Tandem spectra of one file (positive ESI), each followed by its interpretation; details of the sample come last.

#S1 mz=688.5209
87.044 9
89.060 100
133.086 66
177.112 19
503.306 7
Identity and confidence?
Likely formula C34H70O12 ([M+NH4]+, ion C34H74NO12+). Likely class: Organooxygen compounds. Observed at 4.8 min.
Possible structures for C34H70O12 [M+NH4]+ (probability): CCCCCCCCCCCCOCCOCCOCCOCCOCCOCCOCCOCCOCCOCCOCCO: 36%; CCCCCCCCCCC(C)OCCOCCOCCOCCOCCOCCOCCOCCOCCOCCOCCO (in silico): 4%; not listed: 60%
Assigned peaks: m/z 503.306 C22H47O12+; m/z 177.112 C8H17O4+; m/z 133.086 C6H13O3+; m/z 89.060 C4H9O2+; m/z 87.044 C4H7O2+

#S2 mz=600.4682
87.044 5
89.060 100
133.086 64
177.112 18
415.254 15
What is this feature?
[M+NH4]+ of C30H62O10; probably Polidocanol, CCCCCCCCCCCCOCCOCCOCCOCCOCCOCCOCCOCCOCCO or a near isomer. Observed at 4.8 min.
Possible structures for C30H62O10 [M+NH4]+ (probability): Polidocanol, CCCCCCCCCCCCOCCOCCOCCOCCOCCOCCOCCOCCOCCO: 86%; not listed: 14%
Assigned peaks: m/z 415.254 C18H39O10+; m/z 177.112 C8H17O4+; m/z 133.086 C6H13O3+; m/z 89.060 C4H9O2+; m/z 87.044 C4H7O2+

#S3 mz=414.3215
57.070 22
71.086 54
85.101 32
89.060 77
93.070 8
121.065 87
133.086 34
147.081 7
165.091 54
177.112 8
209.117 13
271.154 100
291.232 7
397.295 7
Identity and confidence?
Tentatively nonoxynol 4, CCCCCCCCCc1ccc(OCCOCCOCCOCCO)cc1 or a related isomer (C23H40O5, [M+NH4]+). Observed at 4.8 min.
Possible structures for C23H40O5 [M+NH4]+ (probability): CCCCCCC(C)(C)c1ccc(OCCOCCOCCOCCO)cc1: 30%; nonoxynol 4, CCCCCCCCCc1ccc(OCCOCCOCCOCCO)cc1: 19%; not listed: 51%
Assigned peaks: m/z 397.295 C23H41O5+; m/z 271.154 C14H23O5+; m/z 209.117 C12H17O3+; m/z 165.091 C10H13O2+; m/z 147.081 C10H11O+; m/z 121.065 C8H9O+; m/z 93.070 C7H9+; m/z 85.101 C6H13+; m/z 71.086 C5H11+; m/z 57.070 C4H9+

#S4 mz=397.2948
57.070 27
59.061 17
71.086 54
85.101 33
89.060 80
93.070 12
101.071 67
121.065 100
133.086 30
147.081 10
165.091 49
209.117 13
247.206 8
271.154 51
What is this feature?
Tentatively nonoxynol 4, CCCCCCCCCc1ccc(OCCOCCOCCOCCO)cc1 or a related isomer (C23H40O5, [M+H]+). Observed at 4.8 min.
Possible structures for C23H40O5 [M+H]+ (probability): CCCCCCC(C)(C)c1ccc(OCCOCCOCCOCCO)cc1: 8%; nonoxynol 4, CCCCCCCCCc1ccc(OCCOCCOCCOCCO)cc1: 7%; not listed: 85%
Assigned peaks: m/z 271.154 C14H23O5+; m/z 247.206 C17H27O+; m/z 209.117 C12H17O3+; m/z 165.091 C10H13O2+; m/z 147.081 C10H11O+; m/z 121.065 C8H9O+; m/z 93.070 C7H9+; m/z 85.101 C6H13+; m/z 71.086 C5H11+; m/z 57.070 C4H9+

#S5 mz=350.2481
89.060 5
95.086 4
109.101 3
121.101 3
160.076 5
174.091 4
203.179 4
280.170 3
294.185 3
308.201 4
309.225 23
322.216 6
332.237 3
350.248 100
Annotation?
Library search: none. Formula: undetermined. Precursor loses H2O to 332.237, C2H4 to 322.216, C3H6 to 308.201, C4H8 to 294.185. Low-mass fragments fit 121.101 C9H13+, 109.101 C8H13+, 95.086 C7H11+, 89.060 C4H9O2+. Observed at 4.8 min.

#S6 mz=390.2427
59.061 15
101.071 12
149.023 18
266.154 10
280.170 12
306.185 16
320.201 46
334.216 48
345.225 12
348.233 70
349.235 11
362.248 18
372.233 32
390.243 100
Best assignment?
Ion formula probably C26H32NO2+. Observed at 4.8 min.
Assigned peaks: m/z 390.243 C26H32NO2+ precursor; m/z 372.233 C26H30NO+; m/z 362.248 C25H32NO+; m/z 348.233 C24H30NO+; m/z 334.216 C23H28NO+; m/z 320.201 C22H26NO+; m/z 306.185 C21H24NO+; m/z 280.170 C19H22NO+; m/z 266.154 C18H20NO+

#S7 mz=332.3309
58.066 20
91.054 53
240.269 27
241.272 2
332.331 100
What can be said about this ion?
[M]+ of C23H42N; probably Benzyl-dimethyl-tetradecylammonium, CCCCCCCCCCCCCC[N+](C)(C)Cc1ccccc1 or a near isomer. Likely class: Benzene and substituted derivatives. Observed at 4.8 min.
Possible structures for C23H42N [M]+ (probability): Benzyl-dimethyl-tetradecylammonium, CCCCCCCCCCCCCC[N+](C)(C)Cc1ccccc1: 86%; not listed: 14%
Assigned peaks: m/z 332.331 C23H42N+ precursor; m/z 240.269 C16H34N+; m/z 91.054 C7H7+; m/z 58.066 C3H8N+

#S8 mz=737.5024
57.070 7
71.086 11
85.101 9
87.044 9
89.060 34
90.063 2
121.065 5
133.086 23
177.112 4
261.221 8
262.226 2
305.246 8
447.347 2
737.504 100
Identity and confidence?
Likely formula C36H74O13 ([M+Na]+, ion C36H74NaO13+). Likely class: Organooxygen compounds. Another ion of the same compound would help confirm this. Observed at 4.8 min.
Assigned peaks: m/z 737.504 C36H74NaO13+ precursor; m/z 261.221 C18H29O+; m/z 177.112 C8H17O4+; m/z 133.086 C6H13O3+; m/z 121.065 C8H9O+; m/z 89.060 C4H9O2+; m/z 87.044 C4H7O2+; m/z 85.101 C6H13+; m/z 71.086 C5H11+; m/z 57.070 C4H9+

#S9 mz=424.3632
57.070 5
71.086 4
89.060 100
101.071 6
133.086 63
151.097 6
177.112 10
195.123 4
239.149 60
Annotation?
[M+NH4]+ of C22H46O6; probably Laureth-5, CCCCCCCCCCCCOCCOCCOCCOCCOCCO or a near isomer. Observed at 4.8 min.
Possible structures for C22H46O6 [M+NH4]+ (probability): Laureth-5, CCCCCCCCCCCCOCCOCCOCCOCCOCCO: 49%; CCCCCCCCCCC(C)OCCOCCOCCOCCOCCO: 17%; CCCCCCCCCC(CC)OCCOCCOCCOCCOCCO: 9%; CCCCCCCC(CCCC)OCCOCCOCCOCCOCCO: 4%; not listed: 21%
Assigned peaks: m/z 239.149 C10H23O6+; m/z 195.123 C8H19O5+; m/z 151.097 C6H15O4+; m/z 71.086 C5H11+; m/z 57.070 C4H9+

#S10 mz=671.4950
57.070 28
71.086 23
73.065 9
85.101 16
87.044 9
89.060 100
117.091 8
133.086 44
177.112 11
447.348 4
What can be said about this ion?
Tentatively CCCCCCCCCCCCOCCOCCOCCOCCOCCOCCOCCOCCOCCOCCOCCO or a related isomer (C34H70O12, [M+H]+). Observed at 4.9 min.
Possible structures for C34H70O12 [M+H]+ (probability): CCCCCCCCCCCCOCCOCCOCCOCCOCCOCCOCCOCCOCCOCCOCCO: 52%; not listed: 48%
Assigned peaks: m/z 177.112 C8H17O4+; m/z 133.086 C6H13O3+; m/z 117.091 C6H13O2+; m/z 89.060 C4H9O2+; m/z 87.044 C4H7O2+; m/z 85.101 C6H13+; m/z 73.065 C4H9O+; m/z 71.086 C5H11+; m/z 57.070 C4H9+

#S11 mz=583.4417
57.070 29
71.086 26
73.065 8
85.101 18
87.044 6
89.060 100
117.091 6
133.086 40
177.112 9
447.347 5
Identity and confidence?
[M+H]+ of C30H62O10; probably Polidocanol, CCCCCCCCCCCCOCCOCCOCCOCCOCCOCCOCCOCCOCCO or a near isomer. Observed at 4.9 min.
Possible structures for C30H62O10 [M+H]+ (probability): Polidocanol, CCCCCCCCCCCCOCCOCCOCCOCCOCCOCCOCCOCCOCCO: 87%; not listed: 13%
Assigned peaks: m/z 177.112 C8H17O4+; m/z 133.086 C6H13O3+; m/z 117.091 C6H13O2+; m/z 89.060 C4H9O2+; m/z 87.044 C4H7O2+; m/z 85.101 C6H13+; m/z 73.065 C4H9O+; m/z 71.086 C5H11+; m/z 57.070 C4H9+

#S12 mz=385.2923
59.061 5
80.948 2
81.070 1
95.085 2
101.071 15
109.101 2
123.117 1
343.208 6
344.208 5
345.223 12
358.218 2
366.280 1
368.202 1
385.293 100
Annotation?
Ion formula probably C22H41O5+. A better scan would help confirm this. Observed at 4.9 min.

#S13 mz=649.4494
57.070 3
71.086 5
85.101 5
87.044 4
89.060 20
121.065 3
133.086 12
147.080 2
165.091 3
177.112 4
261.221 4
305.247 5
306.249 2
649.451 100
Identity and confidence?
Likely formula C32H66O11 ([M+Na]+, ion C32H66NaO11+). Another ion of the same compound would help confirm this. Observed at 4.9 min.
Assigned peaks: m/z 649.451 C32H66NaO11+ precursor; m/z 305.247 C20H33O2+; m/z 261.221 C18H29O+; m/z 177.112 C8H17O4+; m/z 165.091 C10H13O2+; m/z 147.080 C10H11O+; m/z 133.086 C6H13O3+; m/z 121.065 C8H9O+; m/z 89.060 C4H9O2+; m/z 87.044 C4H7O2+; m/z 85.101 C6H13+; m/z 71.086 C5H11+; m/z 57.070 C4H9+

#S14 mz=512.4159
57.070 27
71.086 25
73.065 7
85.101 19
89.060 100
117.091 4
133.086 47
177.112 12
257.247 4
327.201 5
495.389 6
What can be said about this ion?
Tentatively Dodecylheptaglycol, CCCCCCCCCCCCOCCOCCOCCOCCOCCOCCOCCO or a related isomer (C26H54O8, [M+NH4]+). Observed at 4.9 min.
Possible structures for C26H54O8 [M+NH4]+ (probability): Dodecylheptaglycol, CCCCCCCCCCCCOCCOCCOCCOCCOCCOCCOCCO: 54%; not listed: 46%
Assigned peaks: m/z 495.389 C26H55O8+; m/z 327.201 C14H31O8+; m/z 257.247 C16H33O2+; m/z 177.112 C8H17O4+; m/z 133.086 C6H13O3+; m/z 117.091 C6H13O2+; m/z 89.060 C4H9O2+; m/z 85.101 C6H13+; m/z 73.065 C4H9O+; m/z 71.086 C5H11+; m/z 57.070 C4H9+

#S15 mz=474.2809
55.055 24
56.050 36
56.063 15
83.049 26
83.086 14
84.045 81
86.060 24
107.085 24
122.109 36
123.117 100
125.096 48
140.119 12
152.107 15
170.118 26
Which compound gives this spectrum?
Likely formula C22H36N2O8 ([M+NH4]+, ion C22H40N3O8+). Another ion of the same compound would help confirm this. Observed at 4.9 min.
Assigned peaks: m/z 170.118 C9H16NO2+; m/z 152.107 C9H14NO+; m/z 125.096 C8H13O+; m/z 123.117 C9H15+; m/z 107.085 C8H11+; m/z 86.060 C4H8NO+; m/z 84.045 C4H6NO+; m/z 83.086 C6H11+; m/z 83.049 C5H7O+; m/z 56.050 C3H6N+; m/z 55.055 C4H7+

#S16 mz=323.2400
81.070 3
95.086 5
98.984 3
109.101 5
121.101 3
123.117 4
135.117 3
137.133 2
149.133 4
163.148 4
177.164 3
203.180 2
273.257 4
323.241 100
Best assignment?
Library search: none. Tentative formulas, best first: C20H35OS+, score 0.27. Low-mass fragments fit 163.148 C12H19+, 149.133 C11H17+, 137.133 C10H17+, 135.117 C10H15+, 123.117 C9H15+, 121.101 C9H13+, 109.101 C8H13+, 95.086 C7H11+, 81.070 C6H9+. Observed at 4.9 min.

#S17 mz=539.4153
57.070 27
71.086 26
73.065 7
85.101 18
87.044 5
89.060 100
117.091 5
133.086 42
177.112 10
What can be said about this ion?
[M+H]+ of C28H58O9; probably Octaethylene glycol monododecyl ether, CCCCCCCCCCCCOCCOCCOCCOCCOCCOCCOCCOCCO or a near isomer. Likely class: Organooxygen compounds. Observed at 4.9 min.
Possible structures for C28H58O9 [M+H]+ (probability): Octaethylene glycol monododecyl ether, CCCCCCCCCCCCOCCOCCOCCOCCOCCOCCOCCOCCO: 72%; not listed: 28%
Assigned peaks: m/z 177.112 C8H17O4+; m/z 133.086 C6H13O3+; m/z 117.091 C6H13O2+; m/z 89.060 C4H9O2+; m/z 87.044 C4H7O2+; m/z 85.101 C6H13+; m/z 73.065 C4H9O+; m/z 71.086 C5H11+; m/z 57.070 C4H9+

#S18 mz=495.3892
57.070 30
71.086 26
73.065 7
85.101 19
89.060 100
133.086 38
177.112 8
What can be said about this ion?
Tentatively Dodecylheptaglycol, CCCCCCCCCCCCOCCOCCOCCOCCOCCOCCOCCO or a related isomer (C26H54O8, [M+H]+). Observed at 4.9 min.
Possible structures for C26H54O8 [M+H]+ (probability): Dodecylheptaglycol, CCCCCCCCCCCCOCCOCCOCCOCCOCCOCCOCCO: 51%; not listed: 49%
Assigned peaks: m/z 177.112 C8H17O4+; m/z 133.086 C6H13O3+; m/z 89.060 C4H9O2+; m/z 85.101 C6H13+; m/z 73.065 C4H9O+; m/z 71.086 C5H11+; m/z 57.070 C4H9+

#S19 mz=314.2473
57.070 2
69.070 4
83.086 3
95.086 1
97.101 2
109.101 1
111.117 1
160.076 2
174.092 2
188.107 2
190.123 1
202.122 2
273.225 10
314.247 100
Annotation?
Ion formula probably C21H32NO+. A better scan would help confirm this. Observed at 4.9 min.
Assigned peaks: m/z 314.247 C21H32NO+ precursor; m/z 202.122 C13H16NO+; m/z 190.123 C12H16NO+; m/z 188.107 C12H14NO+; m/z 174.092 C11H12NO+; m/z 160.076 C10H10NO+; m/z 111.117 C8H15+; m/z 109.101 C8H13+; m/z 97.101 C7H13+; m/z 95.086 C7H11+; m/z 83.086 C6H11+; m/z 69.070 C5H9+; m/z 57.070 C4H9+

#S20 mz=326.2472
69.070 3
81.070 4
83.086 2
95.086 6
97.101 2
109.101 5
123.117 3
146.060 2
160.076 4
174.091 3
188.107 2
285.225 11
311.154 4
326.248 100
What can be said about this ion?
Ion formula probably C22H32NO+. Observed at 4.9 min.
Assigned peaks: m/z 326.248 C22H32NO+ precursor; m/z 188.107 C12H14NO+; m/z 174.091 C11H12NO+; m/z 160.076 C10H10NO+; m/z 146.060 C9H8NO+; m/z 123.117 C9H15+; m/z 109.101 C8H13+; m/z 97.101 C7H13+; m/z 95.086 C7H11+; m/z 83.086 C6H11+; m/z 81.070 C6H9+; m/z 69.070 C5H9+

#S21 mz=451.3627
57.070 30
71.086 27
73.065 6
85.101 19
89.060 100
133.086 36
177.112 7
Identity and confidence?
Tentatively Hexaethylene glycol monododecyl ether, CCCCCCCCCCCCOCCOCCOCCOCCOCCOCCO or a related isomer (C24H50O7, [M+H]+). Observed at 4.9 min.
Possible structures for C24H50O7 [M+H]+ (probability): Hexaethylene glycol monododecyl ether, CCCCCCCCCCCCOCCOCCOCCOCCOCCOCCO: 56%; not listed: 44%
Assigned peaks: m/z 85.101 C6H13+; m/z 73.065 C4H9O+; m/z 71.086 C5H11+; m/z 57.070 C4H9+

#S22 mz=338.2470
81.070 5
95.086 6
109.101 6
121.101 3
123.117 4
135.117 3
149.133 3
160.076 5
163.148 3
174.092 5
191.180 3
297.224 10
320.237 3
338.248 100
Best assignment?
Ion formula probably C23H32NO+. Observed at 4.9 min.
Assigned peaks: m/z 338.248 C23H32NO+ precursor; m/z 320.237 C23H30N+; m/z 191.180 C14H23+; m/z 174.092 C11H12NO+; m/z 163.148 C12H19+; m/z 160.076 C10H10NO+; m/z 149.133 C11H17+; m/z 135.117 C10H15+; m/z 123.117 C9H15+; m/z 121.101 C9H13+; m/z 109.101 C8H13+; m/z 95.086 C7H11+; m/z 81.070 C6H9+

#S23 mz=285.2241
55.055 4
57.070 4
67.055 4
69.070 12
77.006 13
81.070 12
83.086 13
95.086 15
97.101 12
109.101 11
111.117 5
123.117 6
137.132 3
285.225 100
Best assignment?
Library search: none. Tentative formulas, best first: C17H33OS+, score 0.29. Low-mass fragments fit 137.132 C10H17+, 123.117 C9H15+, 111.117 C8H15+, 109.101 C8H13+, 97.101 C7H13+, 95.086 C7H11+, 83.086 C6H11+, 81.070 C6H9+, 69.070 C5H9+, 67.055 C5H7+, 57.070 C4H9+, 55.055 C4H7+. Observed at 4.9 min.

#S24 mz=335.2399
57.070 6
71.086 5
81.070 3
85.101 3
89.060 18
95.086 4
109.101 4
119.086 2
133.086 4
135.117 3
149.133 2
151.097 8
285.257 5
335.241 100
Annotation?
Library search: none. Formula: undetermined. Low-mass fragments fit 149.133 C11H17+, 135.117 C10H15+, 119.086 C9H11+, 109.101 C8H13+, 95.086 C7H11+, 89.060 C4H9O2+, 85.101 C6H13+, 81.070 C6H9+, 71.086 C5H11+, 57.070 C4H9+. Observed at 4.9 min.

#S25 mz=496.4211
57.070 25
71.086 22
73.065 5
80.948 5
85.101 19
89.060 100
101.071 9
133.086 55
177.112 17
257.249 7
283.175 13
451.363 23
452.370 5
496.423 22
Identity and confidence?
Tentatively 3,6,9,12,15,18-Hexaoxadotriacontan-1-ol, CCCCCCCCCCCCCCOCCOCCOCCOCCOCCOCCO or a related isomer (C26H54O7, [M+NH4]+). Observed at 4.9 min.
Possible structures for C26H54O7 [M+NH4]+ (probability): 3,6,9,12,15,18-Hexaoxadotriacontan-1-ol, CCCCCCCCCCCCCCOCCOCCOCCOCCOCCOCCO: 56%; not listed: 44%
Assigned peaks: m/z 496.423 C26H58NO7+ precursor; m/z 451.363 C24H51O7+; m/z 283.175 C12H27O7+; m/z 257.249 C16H33O2+; m/z 85.101 C6H13+; m/z 73.065 C4H9O+; m/z 71.086 C5H11+; m/z 57.070 C4H9+

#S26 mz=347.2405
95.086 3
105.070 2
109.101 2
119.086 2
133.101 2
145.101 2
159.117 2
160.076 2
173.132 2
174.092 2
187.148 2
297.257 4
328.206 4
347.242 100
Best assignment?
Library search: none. Formula: undetermined. Low-mass fragments fit 173.132 C13H17+, 159.117 C12H15+, 145.101 C11H13+, 133.101 C10H13+, 119.086 C9H11+, 109.101 C8H13+, 105.070 C8H9+, 95.086 C7H11+. Observed at 5.0 min.

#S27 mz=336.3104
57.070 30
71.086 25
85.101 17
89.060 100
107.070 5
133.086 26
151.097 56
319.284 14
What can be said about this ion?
[M+NH4]+ of C18H38O4; probably Triethylene Glycol Monododecyl Ether, CCCCCCCCCCCCOCCOCCOCCO or a near isomer. Observed at 5.0 min.
Possible structures for C18H38O4 [M+NH4]+ (probability): Triethylene Glycol Monododecyl Ether, CCCCCCCCCCCCOCCOCCOCCO: 79%; 2-[2-[2-(10-methylundecoxy)ethoxy]ethoxy]ethanol, CC(C)CCCCCCCCCOCCOCCOCCO: 3%; not listed: 18%
Assigned peaks: m/z 319.284 C18H39O4+; m/z 151.097 C6H15O4+; m/z 107.070 C4H11O3+; m/z 85.101 C6H13+; m/z 71.086 C5H11+; m/z 57.070 C4H9+

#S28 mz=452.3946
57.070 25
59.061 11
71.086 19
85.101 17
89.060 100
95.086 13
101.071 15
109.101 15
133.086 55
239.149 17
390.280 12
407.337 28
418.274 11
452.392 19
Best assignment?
Tentatively CCCCCCCCCCCCCCOCCOCCOCCOCCOCCO or a related isomer (C24H50O6, [M+NH4]+). Observed at 5.0 min.
Possible structures for C24H50O6 [M+NH4]+ (probability): CCCCCCCCCCCCCCOCCOCCOCCOCCOCCO: 65%; not listed: 35%
Assigned peaks: m/z 452.392 C24H54NO6+ precursor; m/z 407.337 C22H47O6+; m/z 239.149 C10H23O6+; m/z 109.101 C8H13+; m/z 95.086 C7H11+; m/z 85.101 C6H13+; m/z 71.086 C5H11+; m/z 57.070 C4H9+

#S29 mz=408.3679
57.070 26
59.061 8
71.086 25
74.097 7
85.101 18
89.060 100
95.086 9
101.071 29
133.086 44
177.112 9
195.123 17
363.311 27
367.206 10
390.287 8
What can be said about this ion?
Likely formula C22H46O5 ([M+NH4]+, ion C22H50NO5+). Observed at 5.0 min.
Possible structures for C22H46O5 [M+NH4]+ (probability): 2-[2-[2-(2-tetradecoxyethoxy)ethoxy]ethoxy]ethanol, CCCCCCCCCCCCCCOCCOCCOCCOCCO: 46%; not listed: 54%
Assigned peaks: m/z 363.311 C20H43O5+; m/z 195.123 C8H19O5+; m/z 95.086 C7H11+; m/z 85.101 C6H13+; m/z 71.086 C5H11+; m/z 57.070 C4H9+

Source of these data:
Source given for the study: environmental samples
MS platform: Q Exactive
Preparation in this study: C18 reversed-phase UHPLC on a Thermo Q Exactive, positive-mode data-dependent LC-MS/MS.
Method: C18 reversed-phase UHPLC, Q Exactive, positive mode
Project: EMP 500 Metabolomics
Tags: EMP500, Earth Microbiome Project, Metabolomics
